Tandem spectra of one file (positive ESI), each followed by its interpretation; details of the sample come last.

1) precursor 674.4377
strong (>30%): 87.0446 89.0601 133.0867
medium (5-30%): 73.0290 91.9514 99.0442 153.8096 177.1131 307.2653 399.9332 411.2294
Formula candidates: C35H65NO9P+ 0.26; C33H66NNaO9P+ 0.21. Low-mass fragments fit 89.0601 C4H9O2+, 87.0446 C4H7O2+, 73.0290 C3H5O2+. The spectrum may be mixed. tR 2.8 min. CE 27.5.

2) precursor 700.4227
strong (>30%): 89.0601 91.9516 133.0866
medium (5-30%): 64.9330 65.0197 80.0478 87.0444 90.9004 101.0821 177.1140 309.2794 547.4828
Low-mass fragments fit 101.0821 C3H9N4+, 89.0601 C4H9O2+, 87.0444 C4H7O2+. tR 2.8 min. CE 27.5.

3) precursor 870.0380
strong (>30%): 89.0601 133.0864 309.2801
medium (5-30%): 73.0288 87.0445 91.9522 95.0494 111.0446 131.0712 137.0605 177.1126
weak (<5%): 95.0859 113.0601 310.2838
Low-mass fragments fit 89.0601 C4H9O2+, 87.0445 C4H7O2+, 73.0288 C3H5O2+. The spectrum may be mixed. tR 2.8 min. CE 27.5.

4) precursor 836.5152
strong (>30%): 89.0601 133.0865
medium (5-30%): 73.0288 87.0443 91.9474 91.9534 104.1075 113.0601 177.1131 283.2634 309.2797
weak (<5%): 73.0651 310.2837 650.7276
Low-mass fragments fit 89.0601 C4H9O2+, 87.0443 C4H7O2+, 73.0288 C3H5O2+. tR 2.8 min. CE 27.5.

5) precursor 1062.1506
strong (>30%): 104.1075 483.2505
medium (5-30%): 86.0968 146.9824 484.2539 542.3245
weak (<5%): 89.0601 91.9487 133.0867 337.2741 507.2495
Low-mass fragments fit 104.1075 C5H14NO+, 86.0968 C5H12N+. tR 2.8 min. CE 27.5.

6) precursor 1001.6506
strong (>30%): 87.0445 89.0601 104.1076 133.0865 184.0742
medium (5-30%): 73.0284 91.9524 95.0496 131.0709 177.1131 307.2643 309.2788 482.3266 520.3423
Low-mass fragments fit 104.1076 C5H14NO+, 89.0601 C4H9O2+, 87.0445 C4H7O2+. tR 2.8 min. CE 27.5.

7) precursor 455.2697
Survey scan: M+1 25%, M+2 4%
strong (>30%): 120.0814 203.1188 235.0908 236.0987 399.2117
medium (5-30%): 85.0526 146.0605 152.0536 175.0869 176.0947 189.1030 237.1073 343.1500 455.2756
Low-mass fragments fit 120.0814 C8H10N+. tR 2.8 min. CE 27.5.

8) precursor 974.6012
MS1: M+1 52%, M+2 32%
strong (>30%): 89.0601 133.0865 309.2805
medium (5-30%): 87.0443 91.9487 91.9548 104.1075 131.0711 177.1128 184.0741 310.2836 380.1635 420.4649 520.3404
Low-mass fragments fit 104.1075 C5H14NO+, 89.0601 C4H9O2+, 87.0443 C4H7O2+. tR 2.8 min. CE 27.5.

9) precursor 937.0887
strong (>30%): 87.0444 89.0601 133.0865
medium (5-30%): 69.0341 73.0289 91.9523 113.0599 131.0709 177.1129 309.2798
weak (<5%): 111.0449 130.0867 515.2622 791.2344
Low-mass fragments fit 89.0601 C4H9O2+, 87.0444 C4H7O2+, 73.0289 C3H5O2+. The spectrum may be mixed. tR 2.8 min. CE 27.5.

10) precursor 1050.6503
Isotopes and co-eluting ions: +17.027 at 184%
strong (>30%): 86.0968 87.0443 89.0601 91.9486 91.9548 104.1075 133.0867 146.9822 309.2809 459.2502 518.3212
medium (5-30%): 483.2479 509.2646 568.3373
Low-mass fragments fit 104.1075 C5H14NO+, 89.0601 C4H9O2+, 86.0968 C5H12N+. tR 2.9 min. CE 27.5.

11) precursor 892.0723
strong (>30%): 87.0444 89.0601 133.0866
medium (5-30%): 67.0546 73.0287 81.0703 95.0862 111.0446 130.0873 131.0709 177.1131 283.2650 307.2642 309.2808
Low-mass fragments fit 89.0601 C4H9O2+, 87.0444 C4H7O2+, 81.0703 C6H9+. The spectrum may be mixed. tR 2.9 min. CE 27.5.

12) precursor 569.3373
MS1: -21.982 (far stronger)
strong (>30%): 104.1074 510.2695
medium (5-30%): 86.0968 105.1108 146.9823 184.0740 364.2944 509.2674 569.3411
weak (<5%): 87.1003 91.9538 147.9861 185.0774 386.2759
Likely the lipid LPC 20:3 (C28H52NO7P, [M+Na]+). The selected precursor is its M+1 isotope peak. tR 2.9 min. CE 27.5.

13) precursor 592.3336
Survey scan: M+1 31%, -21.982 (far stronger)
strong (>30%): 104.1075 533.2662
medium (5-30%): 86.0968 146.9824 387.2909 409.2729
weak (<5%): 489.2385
Tentatively the lipid LPC 22:5 (C30H52NO7P, [M+Na]+). tR 2.9 min. CE 27.5.

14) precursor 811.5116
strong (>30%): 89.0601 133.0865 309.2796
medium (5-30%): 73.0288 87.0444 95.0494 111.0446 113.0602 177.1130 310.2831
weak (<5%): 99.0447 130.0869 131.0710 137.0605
Low-mass fragments fit 89.0601 C4H9O2+, 87.0444 C4H7O2+, 73.0288 C3H5O2+. The spectrum may be mixed. tR 2.9 min. CE 27.5.

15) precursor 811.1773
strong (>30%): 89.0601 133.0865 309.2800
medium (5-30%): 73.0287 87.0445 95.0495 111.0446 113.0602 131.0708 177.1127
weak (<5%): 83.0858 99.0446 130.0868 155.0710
Low-mass fragments fit 89.0601 C4H9O2+, 87.0445 C4H7O2+, 73.0287 C3H5O2+. The spectrum may be mixed. tR 2.9 min. CE 27.5.

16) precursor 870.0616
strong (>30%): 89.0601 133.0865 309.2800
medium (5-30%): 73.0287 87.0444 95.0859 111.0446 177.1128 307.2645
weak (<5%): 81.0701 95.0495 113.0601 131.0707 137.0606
Low-mass fragments fit 89.0601 C4H9O2+, 87.0444 C4H7O2+, 73.0287 C3H5O2+. The spectrum may be mixed. tR 2.9 min. CE 27.5.

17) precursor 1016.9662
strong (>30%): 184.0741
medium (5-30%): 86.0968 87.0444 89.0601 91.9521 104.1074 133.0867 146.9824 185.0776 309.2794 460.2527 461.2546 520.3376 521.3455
Low-mass fragments fit 104.1074 C5H14NO+, 89.0601 C4H9O2+, 87.0444 C4H7O2+. The spectrum may be mixed. tR 2.9 min. CE 27.5.

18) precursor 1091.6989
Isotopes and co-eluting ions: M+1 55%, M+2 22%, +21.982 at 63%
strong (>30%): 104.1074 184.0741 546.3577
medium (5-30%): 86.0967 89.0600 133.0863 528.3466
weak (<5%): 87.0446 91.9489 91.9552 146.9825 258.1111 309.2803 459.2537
Best ion formula, uncertain: C56H105N2O14P2+. tR 2.9 min. CE 27.5.

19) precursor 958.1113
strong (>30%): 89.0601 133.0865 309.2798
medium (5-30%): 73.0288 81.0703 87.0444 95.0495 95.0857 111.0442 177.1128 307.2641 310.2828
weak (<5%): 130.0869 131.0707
Low-mass fragments fit 89.0601 C4H9O2+, 87.0444 C4H7O2+, 73.0288 C3H5O2+. The spectrum may be mixed. tR 3.0 min. CE 27.5.

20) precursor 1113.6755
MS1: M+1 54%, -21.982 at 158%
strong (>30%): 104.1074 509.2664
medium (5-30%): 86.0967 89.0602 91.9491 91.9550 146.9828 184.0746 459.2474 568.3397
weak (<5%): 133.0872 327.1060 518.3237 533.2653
Best ion formula, uncertain: C56H104N2NaO14P2+. Class: Glycerophospholipids. tR 3.0 min. CE 27.5.

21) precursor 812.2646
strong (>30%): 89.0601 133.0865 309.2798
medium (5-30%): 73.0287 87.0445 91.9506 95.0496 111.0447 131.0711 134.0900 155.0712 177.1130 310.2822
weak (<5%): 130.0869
Low-mass fragments fit 89.0601 C4H9O2+, 87.0445 C4H7O2+, 73.0287 C3H5O2+. The spectrum may be mixed. tR 3.0 min. CE 27.5.

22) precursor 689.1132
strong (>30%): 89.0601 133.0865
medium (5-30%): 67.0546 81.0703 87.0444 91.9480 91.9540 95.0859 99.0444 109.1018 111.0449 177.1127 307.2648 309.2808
Low-mass fragments fit 89.0601 C4H9O2+, 87.0444 C4H7O2+, 81.0703 C6H9+. The spectrum may be mixed. tR 3.0 min. CE 27.5.

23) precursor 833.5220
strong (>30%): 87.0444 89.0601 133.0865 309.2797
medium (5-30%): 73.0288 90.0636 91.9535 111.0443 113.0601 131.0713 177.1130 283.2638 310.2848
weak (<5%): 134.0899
Low-mass fragments fit 89.0601 C4H9O2+, 87.0444 C4H7O2+, 73.0288 C3H5O2+. The spectrum may be mixed. tR 3.0 min. CE 27.5.

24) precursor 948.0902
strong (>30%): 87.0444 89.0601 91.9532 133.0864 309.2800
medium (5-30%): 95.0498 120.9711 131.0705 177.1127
Low-mass fragments fit 89.0601 C4H9O2+, 87.0444 C4H7O2+. tR 3.0 min. CE 27.5.

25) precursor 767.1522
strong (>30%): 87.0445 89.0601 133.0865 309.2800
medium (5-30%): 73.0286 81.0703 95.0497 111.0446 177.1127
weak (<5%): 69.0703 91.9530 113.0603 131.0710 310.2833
Low-mass fragments fit 89.0601 C4H9O2+, 87.0445 C4H7O2+, 73.0286 C3H5O2+. The spectrum may be mixed. tR 3.0 min. CE 27.5.

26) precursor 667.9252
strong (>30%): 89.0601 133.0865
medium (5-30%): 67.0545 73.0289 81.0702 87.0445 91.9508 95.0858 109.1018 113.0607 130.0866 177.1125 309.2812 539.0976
Low-mass fragments fit 89.0601 C4H9O2+, 87.0445 C4H7O2+, 81.0702 C6H9+. tR 3.0 min. CE 27.5.

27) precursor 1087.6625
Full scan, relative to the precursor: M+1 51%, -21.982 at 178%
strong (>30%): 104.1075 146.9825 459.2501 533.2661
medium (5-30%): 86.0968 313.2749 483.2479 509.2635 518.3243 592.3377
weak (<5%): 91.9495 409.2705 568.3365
Low-mass fragments fit 104.1075 C5H14NO+, 86.0968 C5H12N+. tR 3.0 min. CE 27.5.

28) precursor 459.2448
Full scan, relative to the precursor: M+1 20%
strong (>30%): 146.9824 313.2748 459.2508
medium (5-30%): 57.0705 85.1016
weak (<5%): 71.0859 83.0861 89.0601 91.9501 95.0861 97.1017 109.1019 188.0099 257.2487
Best ion formula, uncertain: C21H41NaO7P+. Class: Glycerophospholipids. tR 3.0 min. CE 27.5.
Ranked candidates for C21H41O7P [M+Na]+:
CCCCCCCCCCCCCCCC(=O)OCC(O)COP1(=O)OCCO1 (in silico) 12%
something else 88%

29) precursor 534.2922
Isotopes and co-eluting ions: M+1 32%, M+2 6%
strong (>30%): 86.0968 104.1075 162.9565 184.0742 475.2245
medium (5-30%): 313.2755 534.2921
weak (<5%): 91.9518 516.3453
Tentatively the lipid LPC 16:0 (C24H50NO7P, [M+K]+). Another ion of the same compound would help confirm this. tR 3.0 min. CE 27.5.

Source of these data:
Mass spectrometer: Thermo Q Exactive Orbitrap
Run type: pooled QC
This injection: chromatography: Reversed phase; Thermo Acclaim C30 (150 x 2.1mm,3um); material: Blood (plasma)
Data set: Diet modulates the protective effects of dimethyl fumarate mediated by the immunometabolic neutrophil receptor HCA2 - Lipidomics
